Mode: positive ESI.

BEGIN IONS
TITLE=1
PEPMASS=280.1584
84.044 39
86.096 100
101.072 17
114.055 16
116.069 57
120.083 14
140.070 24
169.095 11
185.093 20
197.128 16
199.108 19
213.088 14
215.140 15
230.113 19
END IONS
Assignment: Small ions: 86.096 C5H12N+. Commonly read as 86.096 (leucine or isoleucine immonium), though other structures fit. RT 1.1 min.

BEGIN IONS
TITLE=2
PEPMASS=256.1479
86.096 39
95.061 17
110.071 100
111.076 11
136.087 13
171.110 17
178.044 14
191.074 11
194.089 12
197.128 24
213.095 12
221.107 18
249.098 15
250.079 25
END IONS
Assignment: Small ions: 95.061 C5H7N2+, 86.096 C5H12N+. Commonly read as 86.096 (leucine or isoleucine immonium), though other structures fit. RT 1.7 min.

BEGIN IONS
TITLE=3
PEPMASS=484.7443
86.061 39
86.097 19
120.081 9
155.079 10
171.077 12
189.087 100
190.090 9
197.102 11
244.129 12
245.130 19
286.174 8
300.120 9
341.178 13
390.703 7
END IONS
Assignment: Small ions: 120.081 C8H10N+, 86.097 C5H12N+, 86.061 C4H8NO+. Commonly read as 86.097 (leucine or isoleucine immonium), though other structures fit. RT 2.2 min.

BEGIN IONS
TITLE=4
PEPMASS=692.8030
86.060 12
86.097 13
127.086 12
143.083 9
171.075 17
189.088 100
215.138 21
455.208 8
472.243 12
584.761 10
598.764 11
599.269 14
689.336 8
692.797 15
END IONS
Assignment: Small ions: 86.097 C5H12N+, 86.060 C4H8NO+. RT 2.2 min.

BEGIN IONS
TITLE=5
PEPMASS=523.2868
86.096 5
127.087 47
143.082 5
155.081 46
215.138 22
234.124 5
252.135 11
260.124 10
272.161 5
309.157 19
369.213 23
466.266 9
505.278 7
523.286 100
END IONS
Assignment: Mass differences fit H2O to 505.278. Fragments: 369.213 C17H29N4O5+, 260.124 C10H18N3O5+, 252.135 C12H18N3O3+, 215.138 C10H19N2O3+, 155.081 C7H11N2O2+, 127.087 C6H11N2O+. Ion C24H39N6O7+, likely [M+H]+ of C24H38N6O7; structure open. Class: Polypeptides. Estimated probability 0.82. RT 2.2 min.
Candidates for C24H38N6O7 [M+H]+, with the chance of each: CC(C)C(NC(=O)C1CCCN1C(=O)CNC(=O)C1CCCN1C(=O)C1CCCN1C(=O)CN)C(=O)O (in silico) 14%; something else 86%

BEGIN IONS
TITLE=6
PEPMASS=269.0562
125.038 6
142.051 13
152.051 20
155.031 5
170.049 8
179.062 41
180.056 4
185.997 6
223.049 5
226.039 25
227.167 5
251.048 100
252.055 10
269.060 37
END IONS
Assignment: Small ions: 152.051 C11H6N+. Ranked ion formulas (unconfirmed): C9H12F3N2O2S+ 0.19. RT 2.8 min.

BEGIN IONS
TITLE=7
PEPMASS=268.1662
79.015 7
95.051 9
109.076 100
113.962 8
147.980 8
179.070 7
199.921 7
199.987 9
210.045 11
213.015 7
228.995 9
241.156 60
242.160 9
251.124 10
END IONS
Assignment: Mass differences fit HCN to 241.156. Small ions: 109.076 C6H9N2+. Ranked ion formulas (unconfirmed): C13H22N3O3+ 0.08. RT 2.9 min.

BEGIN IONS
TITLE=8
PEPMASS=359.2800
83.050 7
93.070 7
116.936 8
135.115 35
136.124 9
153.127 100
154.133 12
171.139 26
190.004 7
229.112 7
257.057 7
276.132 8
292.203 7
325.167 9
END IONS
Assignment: Main product ions: 171.139 C10H19O2+, 153.127 C10H17O+. Ion C20H39O5+, likely [M+H]+ of C20H38O5; structure open. Class: Fatty Acyls. Estimated probability 0.85. RT 5.2 min.
Candidates for C20H38O5 [M+H]+, with the chance of each: 3-(10-hydroxydecanoyloxy)decanoic acid, CCCCCCCC(CC(=O)O)OC(=O)CCCCCCCCCO 38%; something else 62%

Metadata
Species named by the depositors: Homo sapiens
Acquired on: maXis
Medium: brain heart infusion broth
Material: culture supernatant
Setting: aerobic
Method: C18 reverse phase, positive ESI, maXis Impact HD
Extract: SPE, 100% methanol elution
Title: HMP cultures full set
Keywords: bacteria, cultures, gut
Repository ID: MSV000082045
